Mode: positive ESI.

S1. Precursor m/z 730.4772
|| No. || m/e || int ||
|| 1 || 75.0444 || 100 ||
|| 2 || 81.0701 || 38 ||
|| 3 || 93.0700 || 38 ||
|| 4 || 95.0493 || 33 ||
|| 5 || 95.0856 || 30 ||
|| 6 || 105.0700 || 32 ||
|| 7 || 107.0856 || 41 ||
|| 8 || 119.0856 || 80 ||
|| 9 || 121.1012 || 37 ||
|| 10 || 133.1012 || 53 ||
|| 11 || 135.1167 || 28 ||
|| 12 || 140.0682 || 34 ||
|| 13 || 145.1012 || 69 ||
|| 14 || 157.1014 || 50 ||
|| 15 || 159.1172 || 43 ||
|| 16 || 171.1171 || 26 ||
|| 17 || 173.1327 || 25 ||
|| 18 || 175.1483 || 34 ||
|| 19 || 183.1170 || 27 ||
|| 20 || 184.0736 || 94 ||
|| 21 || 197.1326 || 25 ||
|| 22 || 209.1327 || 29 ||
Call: Small ions: 173.1327 C13H17+, 171.1171 C13H15+, 159.1172 C12H15+, 157.1014 C12H13+, 145.1012 C11H13+, 135.1167 C10H15+, 133.1012 C10H13+, 121.1012 C9H13+, 119.0856 C9H11+, 107.0856 C8H11+, 105.0700 C8H9+, 95.0856 C7H11+, 95.0493 C6H7O+, 93.0700 C7H9+, 81.0701 C6H9+, 75.0444 C3H7O2+. No confident formula. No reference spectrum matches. It comes off at 419 s.

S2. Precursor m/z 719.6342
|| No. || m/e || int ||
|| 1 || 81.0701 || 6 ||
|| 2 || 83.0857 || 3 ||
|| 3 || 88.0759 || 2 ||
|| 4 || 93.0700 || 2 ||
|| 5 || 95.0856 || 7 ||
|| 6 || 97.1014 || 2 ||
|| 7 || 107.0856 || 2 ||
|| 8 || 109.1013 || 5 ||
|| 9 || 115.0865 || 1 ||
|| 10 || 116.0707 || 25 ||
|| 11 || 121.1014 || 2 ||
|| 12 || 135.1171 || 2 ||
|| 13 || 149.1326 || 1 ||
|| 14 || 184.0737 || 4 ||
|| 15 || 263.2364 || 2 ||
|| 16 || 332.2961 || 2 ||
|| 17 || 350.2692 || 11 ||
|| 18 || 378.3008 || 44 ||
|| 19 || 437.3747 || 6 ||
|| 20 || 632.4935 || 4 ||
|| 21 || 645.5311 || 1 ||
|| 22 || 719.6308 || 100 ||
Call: Tentative composition C44H83N2O5+. It comes off at 415 s.
Peak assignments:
- m/z 719.6308 C44H83N2O5+ (precursor)
- m/z 437.3747 C26H49N2O3+
- m/z 378.3008 C23H40NO3+
- m/z 350.2692 C21H36NO3+
- m/z 332.2961 C22H38NO+
- m/z 263.2364 C18H31O+
- m/z 121.1014 C9H13+
- m/z 116.0707 C5H10NO2+
- m/z 109.1013 C8H13+
- m/z 97.1014 C7H13+
- m/z 95.0856 C7H11+
- m/z 93.0700 C7H9+
- m/z 88.0759 C4H10NO+
- m/z 83.0857 C6H11+
- m/z 81.0701 C6H9+

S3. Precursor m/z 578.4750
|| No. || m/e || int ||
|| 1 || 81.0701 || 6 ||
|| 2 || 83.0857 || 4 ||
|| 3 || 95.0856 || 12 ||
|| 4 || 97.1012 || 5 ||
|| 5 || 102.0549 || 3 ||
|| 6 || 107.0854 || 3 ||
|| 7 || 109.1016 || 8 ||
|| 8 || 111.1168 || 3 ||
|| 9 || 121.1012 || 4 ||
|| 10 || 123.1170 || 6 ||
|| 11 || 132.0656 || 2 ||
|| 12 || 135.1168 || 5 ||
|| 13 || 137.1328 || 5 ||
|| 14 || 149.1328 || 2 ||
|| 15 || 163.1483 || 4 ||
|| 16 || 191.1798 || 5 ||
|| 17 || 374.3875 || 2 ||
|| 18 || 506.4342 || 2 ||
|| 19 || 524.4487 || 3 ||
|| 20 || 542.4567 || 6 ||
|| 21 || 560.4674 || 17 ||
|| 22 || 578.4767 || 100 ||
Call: Tentative composition C35H64NO5+. This ion alone may not settle the call. It comes off at 426 s.
Peak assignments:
- m/z 578.4767 C35H64NO5+ (precursor)
- m/z 560.4674 C35H62NO4+ loss of H2O
- m/z 542.4567 C35H60NO3+ loss of 2 H2O
- m/z 524.4487 C35H58NO2+ loss of 3 H2O
- m/z 506.4342 C35H56NO+ loss of H8O4
- m/z 191.1798 C14H23+
- m/z 163.1483 C12H19+
- m/z 149.1328 C11H17+
- m/z 137.1328 C10H17+
- m/z 135.1168 C10H15+
- m/z 123.1170 C9H15+
- m/z 121.1012 C9H13+
- m/z 111.1168 C8H15+
- m/z 109.1016 C8H13+
- m/z 107.0854 C8H11+
- m/z 97.1012 C7H13+
- m/z 95.0856 C7H11+
- m/z 83.0857 C6H11+
- m/z 81.0701 C6H9+

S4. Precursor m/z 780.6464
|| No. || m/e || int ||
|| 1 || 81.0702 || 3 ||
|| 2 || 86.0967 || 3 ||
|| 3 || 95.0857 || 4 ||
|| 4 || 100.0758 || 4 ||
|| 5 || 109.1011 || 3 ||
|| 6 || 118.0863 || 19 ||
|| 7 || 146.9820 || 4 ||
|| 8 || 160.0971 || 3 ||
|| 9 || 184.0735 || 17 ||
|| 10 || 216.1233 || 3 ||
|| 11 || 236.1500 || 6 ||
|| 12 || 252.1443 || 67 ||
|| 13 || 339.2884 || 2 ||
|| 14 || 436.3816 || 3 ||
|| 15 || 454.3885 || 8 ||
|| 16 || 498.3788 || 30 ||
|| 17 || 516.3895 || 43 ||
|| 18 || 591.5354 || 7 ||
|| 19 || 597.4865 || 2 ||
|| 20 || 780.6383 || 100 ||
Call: Small ions: 118.0863 C5H12NO2+, 100.0758 C5H10NO+, 95.0857 C7H11+. No confident formula. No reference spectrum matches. It comes off at 414 s.

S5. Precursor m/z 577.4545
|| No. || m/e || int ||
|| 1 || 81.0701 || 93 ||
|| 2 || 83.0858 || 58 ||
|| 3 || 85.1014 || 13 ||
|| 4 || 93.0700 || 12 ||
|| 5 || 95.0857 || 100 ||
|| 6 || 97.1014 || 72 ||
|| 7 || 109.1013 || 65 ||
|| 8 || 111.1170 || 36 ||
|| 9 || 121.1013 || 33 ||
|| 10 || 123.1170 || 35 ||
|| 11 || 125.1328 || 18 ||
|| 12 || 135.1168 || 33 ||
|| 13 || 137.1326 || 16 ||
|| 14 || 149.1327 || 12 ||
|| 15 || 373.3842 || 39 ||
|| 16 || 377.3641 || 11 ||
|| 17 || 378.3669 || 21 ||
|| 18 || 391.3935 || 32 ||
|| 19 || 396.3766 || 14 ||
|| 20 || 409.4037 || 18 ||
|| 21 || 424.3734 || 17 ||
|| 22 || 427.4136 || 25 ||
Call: Small ions: 149.1327 C11H17+, 137.1326 C10H17+, 135.1168 C10H15+, 125.1328 C9H17+, 123.1170 C9H15+, 121.1013 C9H13+, 111.1170 C8H15+, 109.1013 C8H13+, 97.1014 C7H13+, 95.0857 C7H11+, 93.0700 C7H9+, 85.1014 C6H13+, 83.0858 C6H11+, 81.0701 C6H9+. No confident formula. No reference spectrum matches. It comes off at 415 s.

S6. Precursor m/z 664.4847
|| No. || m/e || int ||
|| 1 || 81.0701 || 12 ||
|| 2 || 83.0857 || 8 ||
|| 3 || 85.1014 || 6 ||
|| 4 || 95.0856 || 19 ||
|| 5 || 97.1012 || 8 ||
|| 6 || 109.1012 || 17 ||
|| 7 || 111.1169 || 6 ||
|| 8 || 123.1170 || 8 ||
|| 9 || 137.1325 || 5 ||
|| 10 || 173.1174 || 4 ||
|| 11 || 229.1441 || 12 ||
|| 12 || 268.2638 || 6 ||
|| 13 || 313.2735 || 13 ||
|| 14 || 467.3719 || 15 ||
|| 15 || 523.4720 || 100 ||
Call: Small ions: 123.1170 C9H15+, 111.1169 C8H15+, 109.1012 C8H13+, 97.1012 C7H13+, 95.0856 C7H11+, 85.1014 C6H13+, 83.0857 C6H11+, 81.0701 C6H9+. Formula candidates: C35H70NO8S+, score 0.14. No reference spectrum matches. It comes off at 416 s.

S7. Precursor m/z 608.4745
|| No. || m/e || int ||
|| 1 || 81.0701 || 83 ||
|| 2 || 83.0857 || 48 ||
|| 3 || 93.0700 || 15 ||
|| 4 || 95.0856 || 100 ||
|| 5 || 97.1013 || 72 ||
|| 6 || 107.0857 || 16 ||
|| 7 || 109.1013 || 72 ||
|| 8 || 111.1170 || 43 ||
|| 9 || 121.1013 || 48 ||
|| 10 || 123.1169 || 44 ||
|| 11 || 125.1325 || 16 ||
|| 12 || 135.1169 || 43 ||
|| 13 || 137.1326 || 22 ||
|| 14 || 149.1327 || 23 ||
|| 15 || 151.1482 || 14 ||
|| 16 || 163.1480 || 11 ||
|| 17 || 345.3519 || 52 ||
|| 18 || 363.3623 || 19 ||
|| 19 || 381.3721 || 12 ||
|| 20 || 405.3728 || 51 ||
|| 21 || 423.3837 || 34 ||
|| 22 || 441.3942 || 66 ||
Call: Small ions: 163.1480 C12H19+, 151.1482 C11H19+, 149.1327 C11H17+, 137.1326 C10H17+, 135.1169 C10H15+, 125.1325 C9H17+, 123.1169 C9H15+, 121.1013 C9H13+, 111.1170 C8H15+, 109.1013 C8H13+, 107.0857 C8H11+, 97.1013 C7H13+, 95.0856 C7H11+, 93.0700 C7H9+, 83.0857 C6H11+, 81.0701 C6H9+. No confident formula. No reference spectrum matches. It comes off at 428 s.

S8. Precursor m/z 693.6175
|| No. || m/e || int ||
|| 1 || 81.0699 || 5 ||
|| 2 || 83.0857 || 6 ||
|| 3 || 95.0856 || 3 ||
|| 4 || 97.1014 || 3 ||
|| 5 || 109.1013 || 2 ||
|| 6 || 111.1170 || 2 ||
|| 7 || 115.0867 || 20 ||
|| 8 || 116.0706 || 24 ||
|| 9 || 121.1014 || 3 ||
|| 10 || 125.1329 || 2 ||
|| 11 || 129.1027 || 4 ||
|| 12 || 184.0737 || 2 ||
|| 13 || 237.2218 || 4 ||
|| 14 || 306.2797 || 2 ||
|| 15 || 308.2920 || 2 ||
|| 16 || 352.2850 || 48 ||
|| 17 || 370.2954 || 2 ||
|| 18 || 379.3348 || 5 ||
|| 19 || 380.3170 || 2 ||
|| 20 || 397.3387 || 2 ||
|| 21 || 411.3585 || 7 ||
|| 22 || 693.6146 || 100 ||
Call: Small ions: 129.1027 C6H13N2O+, 121.1014 C9H13+, 116.0706 C5H10NO2+, 115.0867 C5H11N2O+, 97.1014 C7H13+, 95.0856 C7H11+, 83.0857 C6H11+, 81.0699 C6H9+. Formula candidates: C42H81N2O5+, score 0.11. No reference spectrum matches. It comes off at 424 s.

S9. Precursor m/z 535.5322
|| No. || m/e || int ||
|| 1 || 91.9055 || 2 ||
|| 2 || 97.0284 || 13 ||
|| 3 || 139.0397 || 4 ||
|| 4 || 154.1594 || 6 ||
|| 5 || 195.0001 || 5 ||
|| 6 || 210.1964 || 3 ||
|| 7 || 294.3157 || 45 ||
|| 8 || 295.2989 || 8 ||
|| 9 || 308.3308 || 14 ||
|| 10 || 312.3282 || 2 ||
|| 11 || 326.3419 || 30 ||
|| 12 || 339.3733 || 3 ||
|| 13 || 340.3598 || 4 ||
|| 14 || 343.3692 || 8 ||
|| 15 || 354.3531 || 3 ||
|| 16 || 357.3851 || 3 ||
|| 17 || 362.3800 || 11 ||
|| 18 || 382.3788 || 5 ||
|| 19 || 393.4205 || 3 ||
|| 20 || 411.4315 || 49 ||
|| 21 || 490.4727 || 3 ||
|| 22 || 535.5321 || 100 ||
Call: Tentative composition C33H67N4O+. It comes off at 423 s.
Peak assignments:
- m/z 535.5321 C33H67N4O+ (precursor)
- m/z 490.4727 C31H60N3O+ loss of C2H7N
- m/z 411.4315 C26H55N2O+
- m/z 393.4205 C26H53N2+
- m/z 382.3788 C23H48N3O+
- m/z 362.3800 C25H48N+
- m/z 357.3851 C22H49N2O+
- m/z 343.3692 C21H47N2O+
- m/z 339.3733 C22H47N2+
- m/z 326.3419 C21H44NO+
- m/z 308.3308 C21H42N+
- m/z 295.2989 C20H39O+
- m/z 294.3157 C20H40N+
- m/z 210.1964 C12H24N3+
- m/z 154.1594 C10H20N+

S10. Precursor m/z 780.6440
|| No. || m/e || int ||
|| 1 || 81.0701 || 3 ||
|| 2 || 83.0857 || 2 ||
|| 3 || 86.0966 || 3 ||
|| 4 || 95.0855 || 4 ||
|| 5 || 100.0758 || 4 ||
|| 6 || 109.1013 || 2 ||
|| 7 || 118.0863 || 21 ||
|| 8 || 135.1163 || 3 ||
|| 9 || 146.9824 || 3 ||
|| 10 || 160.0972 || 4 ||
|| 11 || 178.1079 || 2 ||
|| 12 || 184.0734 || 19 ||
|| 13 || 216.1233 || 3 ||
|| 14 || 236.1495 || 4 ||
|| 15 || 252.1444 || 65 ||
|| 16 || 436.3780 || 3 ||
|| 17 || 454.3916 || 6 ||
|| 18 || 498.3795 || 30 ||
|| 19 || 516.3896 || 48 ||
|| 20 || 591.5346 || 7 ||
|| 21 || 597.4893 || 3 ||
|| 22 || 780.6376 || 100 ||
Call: Small ions: 160.0972 C7H14NO3+, 118.0863 C5H12NO2+, 100.0758 C5H10NO+, 95.0855 C7H11+. No confident formula. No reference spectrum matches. It comes off at 414 s.

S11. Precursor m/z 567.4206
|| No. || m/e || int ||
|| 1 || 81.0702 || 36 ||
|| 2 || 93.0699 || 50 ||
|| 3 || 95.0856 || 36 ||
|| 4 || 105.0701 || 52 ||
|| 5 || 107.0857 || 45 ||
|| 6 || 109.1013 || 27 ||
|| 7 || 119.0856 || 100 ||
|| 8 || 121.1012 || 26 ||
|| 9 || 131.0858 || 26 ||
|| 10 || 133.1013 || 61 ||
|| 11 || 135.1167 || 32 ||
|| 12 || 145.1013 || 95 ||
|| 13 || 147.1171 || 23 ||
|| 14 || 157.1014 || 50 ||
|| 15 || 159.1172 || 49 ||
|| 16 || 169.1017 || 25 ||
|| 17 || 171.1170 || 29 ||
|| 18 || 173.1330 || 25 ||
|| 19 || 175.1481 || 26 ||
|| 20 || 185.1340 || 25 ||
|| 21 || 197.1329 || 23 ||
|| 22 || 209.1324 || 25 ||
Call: Ion C40H55O2+, likely [M+H]+ of C40H54O2; structure open. It comes off at 422 s.
Peak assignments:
- m/z 209.1324 C16H17+
- m/z 197.1329 C15H17+
- m/z 175.1481 C13H19+
- m/z 173.1330 C13H17+
- m/z 171.1170 C13H15+
- m/z 169.1017 C13H13+
- m/z 159.1172 C12H15+
- m/z 157.1014 C12H13+
- m/z 147.1171 C11H15+
- m/z 145.1013 C11H13+
- m/z 135.1167 C10H15+
- m/z 133.1013 C10H13+
- m/z 131.0858 C10H11+
- m/z 121.1012 C9H13+
- m/z 119.0856 C9H11+
- m/z 109.1013 C8H13+
- m/z 107.0857 C8H11+
- m/z 105.0701 C8H9+
- m/z 95.0856 C7H11+
- m/z 93.0699 C7H9+
- m/z 81.0702 C6H9+

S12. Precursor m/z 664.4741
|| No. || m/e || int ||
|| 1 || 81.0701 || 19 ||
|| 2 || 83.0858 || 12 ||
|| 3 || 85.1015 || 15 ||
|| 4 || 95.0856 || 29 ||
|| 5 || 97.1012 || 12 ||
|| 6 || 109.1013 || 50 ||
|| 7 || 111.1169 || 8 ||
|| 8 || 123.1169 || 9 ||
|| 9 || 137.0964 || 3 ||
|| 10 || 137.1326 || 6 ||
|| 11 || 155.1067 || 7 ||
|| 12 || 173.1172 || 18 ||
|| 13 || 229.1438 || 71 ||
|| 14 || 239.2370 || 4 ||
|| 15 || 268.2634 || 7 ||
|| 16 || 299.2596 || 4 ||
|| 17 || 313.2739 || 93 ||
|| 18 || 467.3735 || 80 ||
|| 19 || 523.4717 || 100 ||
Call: Small ions: 137.1326 C10H17+, 123.1169 C9H15+, 111.1169 C8H15+, 109.1013 C8H13+, 97.1012 C7H13+, 95.0856 C7H11+, 85.1015 C6H13+, 83.0858 C6H11+, 81.0701 C6H9+. No confident formula. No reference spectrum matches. It comes off at 414 s.

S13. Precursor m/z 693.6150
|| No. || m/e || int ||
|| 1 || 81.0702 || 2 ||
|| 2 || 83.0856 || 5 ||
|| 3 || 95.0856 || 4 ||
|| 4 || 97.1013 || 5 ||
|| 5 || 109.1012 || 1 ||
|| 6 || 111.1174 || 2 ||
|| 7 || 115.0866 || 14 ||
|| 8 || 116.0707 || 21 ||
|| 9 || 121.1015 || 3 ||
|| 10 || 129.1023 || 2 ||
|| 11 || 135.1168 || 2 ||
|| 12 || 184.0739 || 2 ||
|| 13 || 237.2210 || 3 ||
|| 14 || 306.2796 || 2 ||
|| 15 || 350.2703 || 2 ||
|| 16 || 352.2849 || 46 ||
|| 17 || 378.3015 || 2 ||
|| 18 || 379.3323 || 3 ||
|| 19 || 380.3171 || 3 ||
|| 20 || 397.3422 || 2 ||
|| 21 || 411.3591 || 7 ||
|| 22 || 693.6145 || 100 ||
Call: Small ions: 129.1023 C6H13N2O+, 121.1015 C9H13+, 116.0707 C5H10NO2+, 115.0866 C5H11N2O+, 97.1013 C7H13+, 95.0856 C7H11+, 83.0856 C6H11+, 81.0702 C6H9+. Formula candidates: C42H81N2O5+, score 0.45. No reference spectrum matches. It comes off at 420 s.

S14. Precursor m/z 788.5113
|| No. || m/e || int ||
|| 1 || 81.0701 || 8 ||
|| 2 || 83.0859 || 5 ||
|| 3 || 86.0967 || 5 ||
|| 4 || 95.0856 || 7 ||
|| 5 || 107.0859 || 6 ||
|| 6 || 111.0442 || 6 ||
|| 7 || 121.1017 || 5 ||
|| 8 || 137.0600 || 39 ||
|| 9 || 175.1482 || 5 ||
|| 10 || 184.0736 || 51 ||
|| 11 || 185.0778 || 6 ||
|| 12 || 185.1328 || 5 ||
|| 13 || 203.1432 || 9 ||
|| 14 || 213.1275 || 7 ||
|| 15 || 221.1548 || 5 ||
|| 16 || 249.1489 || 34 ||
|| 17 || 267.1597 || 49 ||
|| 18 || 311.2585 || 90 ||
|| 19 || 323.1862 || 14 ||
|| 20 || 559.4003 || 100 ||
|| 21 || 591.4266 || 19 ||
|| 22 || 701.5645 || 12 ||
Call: Small ions: 121.1017 C9H13+, 111.0442 C6H7O2+, 107.0859 C8H11+, 95.0856 C7H11+, 86.0967 C5H12N+, 81.0701 C6H9+. No confident formula. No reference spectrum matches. It comes off at 426 s.

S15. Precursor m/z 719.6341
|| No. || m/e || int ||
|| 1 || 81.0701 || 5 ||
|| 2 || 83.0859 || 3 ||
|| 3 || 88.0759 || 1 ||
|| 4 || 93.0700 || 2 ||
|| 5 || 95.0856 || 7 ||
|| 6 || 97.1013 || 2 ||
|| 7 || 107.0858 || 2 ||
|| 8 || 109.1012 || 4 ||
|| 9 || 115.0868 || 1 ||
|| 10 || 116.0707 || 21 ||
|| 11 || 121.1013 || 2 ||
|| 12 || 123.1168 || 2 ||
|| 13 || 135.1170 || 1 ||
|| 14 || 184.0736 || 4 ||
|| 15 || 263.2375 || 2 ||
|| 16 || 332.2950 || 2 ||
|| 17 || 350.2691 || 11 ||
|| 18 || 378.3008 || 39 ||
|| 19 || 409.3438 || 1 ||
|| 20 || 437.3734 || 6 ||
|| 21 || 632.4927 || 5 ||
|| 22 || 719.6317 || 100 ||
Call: Tentative composition C44H83N2O5+. It comes off at 421 s.
Peak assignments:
- m/z 719.6317 C44H83N2O5+ (precursor)
- m/z 437.3734 C26H49N2O3+
- m/z 378.3008 C23H40NO3+
- m/z 350.2691 C21H36NO3+
- m/z 332.2950 C22H38NO+
- m/z 263.2375 C18H31O+
- m/z 123.1168 C9H15+
- m/z 121.1013 C9H13+
- m/z 116.0707 C5H10NO2+
- m/z 109.1012 C8H13+
- m/z 107.0858 C8H11+
- m/z 97.1013 C7H13+
- m/z 95.0856 C7H11+
- m/z 93.0700 C7H9+
- m/z 83.0859 C6H11+
- m/z 81.0701 C6H9+

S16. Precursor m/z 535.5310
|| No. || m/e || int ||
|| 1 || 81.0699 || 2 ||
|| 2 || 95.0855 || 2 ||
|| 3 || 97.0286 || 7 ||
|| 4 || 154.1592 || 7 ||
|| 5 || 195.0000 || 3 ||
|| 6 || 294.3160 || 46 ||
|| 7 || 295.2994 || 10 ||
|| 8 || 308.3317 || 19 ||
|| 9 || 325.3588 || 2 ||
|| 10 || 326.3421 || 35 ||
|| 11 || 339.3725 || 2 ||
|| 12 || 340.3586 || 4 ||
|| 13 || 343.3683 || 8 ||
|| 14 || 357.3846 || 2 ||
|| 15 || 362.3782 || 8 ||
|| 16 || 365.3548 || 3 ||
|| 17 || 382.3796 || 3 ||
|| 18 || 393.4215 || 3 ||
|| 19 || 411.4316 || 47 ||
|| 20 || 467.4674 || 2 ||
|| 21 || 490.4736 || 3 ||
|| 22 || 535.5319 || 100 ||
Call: Tentative composition C33H67N4O+. It comes off at 431 s.
Peak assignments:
- m/z 535.5319 C33H67N4O+ (precursor)
- m/z 490.4736 C31H60N3O+ loss of C2H7N
- m/z 467.4674 C28H59N4O+ loss of C5H8
- m/z 411.4316 C26H55N2O+
- m/z 393.4215 C26H53N2+
- m/z 382.3796 C23H48N3O+
- m/z 365.3548 C23H45N2O+
- m/z 362.3782 C25H48N+
- m/z 357.3846 C22H49N2O+
- m/z 343.3683 C21H47N2O+
- m/z 340.3586 C22H46NO+
- m/z 339.3725 C22H47N2+
- m/z 326.3421 C21H44NO+
- m/z 325.3588 C21H45N2+
- m/z 308.3317 C21H42N+
- m/z 295.2994 C20H39O+
- m/z 294.3160 C20H40N+
- m/z 154.1592 C10H20N+
- m/z 95.0855 C7H11+
- m/z 81.0699 C6H9+

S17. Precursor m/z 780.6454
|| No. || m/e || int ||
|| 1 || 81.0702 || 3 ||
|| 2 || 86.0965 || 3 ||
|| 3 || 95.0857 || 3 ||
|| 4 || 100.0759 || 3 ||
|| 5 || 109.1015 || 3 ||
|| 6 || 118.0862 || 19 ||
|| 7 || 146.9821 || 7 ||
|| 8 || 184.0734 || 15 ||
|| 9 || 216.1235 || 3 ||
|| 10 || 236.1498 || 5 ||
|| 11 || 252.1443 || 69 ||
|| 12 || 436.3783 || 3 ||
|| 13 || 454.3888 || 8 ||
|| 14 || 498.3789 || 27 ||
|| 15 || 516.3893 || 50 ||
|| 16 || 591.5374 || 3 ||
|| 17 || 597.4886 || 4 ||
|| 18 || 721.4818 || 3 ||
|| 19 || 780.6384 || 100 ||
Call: Small ions: 118.0862 C5H12NO2+, 86.0965 C5H12N+. No confident formula. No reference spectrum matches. It comes off at 420 s.

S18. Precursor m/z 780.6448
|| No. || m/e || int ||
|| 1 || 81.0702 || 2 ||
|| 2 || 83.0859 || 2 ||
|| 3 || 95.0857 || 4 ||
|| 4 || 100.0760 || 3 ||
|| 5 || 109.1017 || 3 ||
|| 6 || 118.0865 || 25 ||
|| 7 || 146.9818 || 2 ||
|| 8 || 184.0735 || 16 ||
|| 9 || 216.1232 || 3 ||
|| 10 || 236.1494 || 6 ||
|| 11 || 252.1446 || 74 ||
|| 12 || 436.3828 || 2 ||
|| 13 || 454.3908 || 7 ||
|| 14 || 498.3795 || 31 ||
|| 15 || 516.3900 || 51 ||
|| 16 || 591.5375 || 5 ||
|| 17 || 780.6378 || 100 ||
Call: Small ions: 118.0865 C5H12NO2+, 95.0857 C7H11+. No confident formula. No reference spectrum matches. It comes off at 426 s.

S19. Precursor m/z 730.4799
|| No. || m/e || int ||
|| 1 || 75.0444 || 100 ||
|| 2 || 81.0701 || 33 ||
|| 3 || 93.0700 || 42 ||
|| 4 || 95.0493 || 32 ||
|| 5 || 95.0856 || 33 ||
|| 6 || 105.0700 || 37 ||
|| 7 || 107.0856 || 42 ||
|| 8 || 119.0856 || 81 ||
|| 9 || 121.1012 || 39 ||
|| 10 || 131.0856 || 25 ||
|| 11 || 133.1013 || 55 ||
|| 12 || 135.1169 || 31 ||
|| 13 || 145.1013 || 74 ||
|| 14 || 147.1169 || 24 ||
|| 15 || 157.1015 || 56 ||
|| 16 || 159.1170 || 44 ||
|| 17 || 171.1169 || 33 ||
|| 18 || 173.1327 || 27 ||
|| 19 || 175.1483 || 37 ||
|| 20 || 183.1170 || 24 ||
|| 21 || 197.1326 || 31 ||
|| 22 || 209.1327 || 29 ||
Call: Small ions: 173.1327 C13H17+, 171.1169 C13H15+, 159.1170 C12H15+, 157.1015 C12H13+, 147.1169 C11H15+, 145.1013 C11H13+, 135.1169 C10H15+, 133.1013 C10H13+, 131.0856 C10H11+, 121.1012 C9H13+, 119.0856 C9H11+, 107.0856 C8H11+, 105.0700 C8H9+, 95.0856 C7H11+, 95.0493 C6H7O+, 93.0700 C7H9+, 81.0701 C6H9+, 75.0444 C3H7O2+. Formula candidates: C42H69NO7P+, score 0.20. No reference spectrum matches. It comes off at 415 s.

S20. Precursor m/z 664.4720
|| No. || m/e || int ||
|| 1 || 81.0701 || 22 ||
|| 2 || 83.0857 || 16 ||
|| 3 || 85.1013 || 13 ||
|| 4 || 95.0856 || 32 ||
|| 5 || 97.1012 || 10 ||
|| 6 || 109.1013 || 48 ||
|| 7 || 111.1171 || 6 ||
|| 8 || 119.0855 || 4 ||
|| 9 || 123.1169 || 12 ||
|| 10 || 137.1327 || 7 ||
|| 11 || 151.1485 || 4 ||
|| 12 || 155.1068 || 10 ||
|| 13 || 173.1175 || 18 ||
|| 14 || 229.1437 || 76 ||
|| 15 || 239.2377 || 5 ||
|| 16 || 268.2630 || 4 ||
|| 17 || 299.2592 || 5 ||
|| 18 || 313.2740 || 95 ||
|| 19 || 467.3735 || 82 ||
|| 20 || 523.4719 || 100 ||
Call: Small ions: 173.1175 C9H17O3+, 155.1068 C9H15O2+, 137.1327 C10H17+, 123.1169 C9H15+, 111.1171 C8H15+, 109.1013 C8H13+, 97.1012 C7H13+, 95.0856 C7H11+, 85.1013 C6H13+, 83.0857 C6H11+, 81.0701 C6H9+. Formula candidates: C38H67NO6P+, score 0.33. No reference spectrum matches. It comes off at 415 s.

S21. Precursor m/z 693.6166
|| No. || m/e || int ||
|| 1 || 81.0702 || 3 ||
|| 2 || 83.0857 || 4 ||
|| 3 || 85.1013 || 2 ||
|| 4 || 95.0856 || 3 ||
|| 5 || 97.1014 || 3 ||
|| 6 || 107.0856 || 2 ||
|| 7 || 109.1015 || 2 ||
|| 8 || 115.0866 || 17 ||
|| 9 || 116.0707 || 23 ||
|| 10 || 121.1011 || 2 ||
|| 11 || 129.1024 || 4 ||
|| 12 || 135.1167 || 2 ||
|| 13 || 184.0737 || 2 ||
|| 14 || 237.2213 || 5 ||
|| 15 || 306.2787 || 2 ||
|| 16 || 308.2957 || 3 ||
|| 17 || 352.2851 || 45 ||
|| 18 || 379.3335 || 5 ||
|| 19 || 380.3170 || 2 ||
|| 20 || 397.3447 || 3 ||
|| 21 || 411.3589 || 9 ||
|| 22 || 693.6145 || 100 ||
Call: Small ions: 135.1167 C10H15+, 129.1024 C6H13N2O+, 121.1011 C9H13+, 116.0707 C5H10NO2+, 115.0866 C5H11N2O+, 97.1014 C7H13+, 95.0856 C7H11+, 83.0857 C6H11+, 81.0702 C6H9+. Formula candidates: C42H81N2O5+, score 0.19. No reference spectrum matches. It comes off at 414 s.

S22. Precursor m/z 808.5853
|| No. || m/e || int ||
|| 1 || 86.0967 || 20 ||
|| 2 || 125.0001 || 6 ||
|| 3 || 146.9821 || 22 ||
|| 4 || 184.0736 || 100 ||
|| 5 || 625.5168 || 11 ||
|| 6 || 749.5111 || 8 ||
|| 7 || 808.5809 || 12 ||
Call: Tentative composition C44H84NNaO8P+. It comes off at 430 s.
Peak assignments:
- m/z 808.5809 C44H84NNaO8P+ (precursor)
- m/z 749.5111 C41H75NaO8P+ loss of C3H9N
- m/z 146.9821 C2H5NaO4P+
- m/z 86.0967 C5H12N+

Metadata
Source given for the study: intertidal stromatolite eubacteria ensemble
Acquired on: Q Exactive
Study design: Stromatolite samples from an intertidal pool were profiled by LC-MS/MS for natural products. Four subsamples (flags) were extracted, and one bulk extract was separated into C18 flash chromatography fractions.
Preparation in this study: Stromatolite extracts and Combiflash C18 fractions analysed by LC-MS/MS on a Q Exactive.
Flag: 10
Setting: intertidal pool
Material: stromatolite
Data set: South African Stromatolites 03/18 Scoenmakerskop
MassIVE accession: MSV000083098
